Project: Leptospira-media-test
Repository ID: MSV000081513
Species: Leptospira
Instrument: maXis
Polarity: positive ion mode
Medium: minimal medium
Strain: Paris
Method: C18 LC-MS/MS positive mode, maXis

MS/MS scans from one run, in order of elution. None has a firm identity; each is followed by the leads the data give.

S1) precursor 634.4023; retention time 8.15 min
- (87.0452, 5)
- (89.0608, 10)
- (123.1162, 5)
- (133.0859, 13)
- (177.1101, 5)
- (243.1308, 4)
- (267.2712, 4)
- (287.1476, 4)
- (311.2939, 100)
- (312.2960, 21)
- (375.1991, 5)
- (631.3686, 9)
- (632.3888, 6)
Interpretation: Low-mass fragments fit 123.1162 C9H15+. No confident formula. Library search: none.

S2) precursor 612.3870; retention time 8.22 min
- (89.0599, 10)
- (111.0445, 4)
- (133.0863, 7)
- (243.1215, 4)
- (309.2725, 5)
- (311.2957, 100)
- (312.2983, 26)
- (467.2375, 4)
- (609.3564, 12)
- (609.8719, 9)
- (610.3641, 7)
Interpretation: Low-mass fragments fit 89.0599 C4H9O2+. No confident formula. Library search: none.

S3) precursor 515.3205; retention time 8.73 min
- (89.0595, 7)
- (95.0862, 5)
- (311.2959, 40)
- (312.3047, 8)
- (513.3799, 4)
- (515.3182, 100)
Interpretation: Low-mass fragments fit 95.0862 C7H11+, 89.0595 C4H9O2+. Commonly read as 89.0595 (polyethylene glycol unit), though other structures fit. No confident formula. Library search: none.
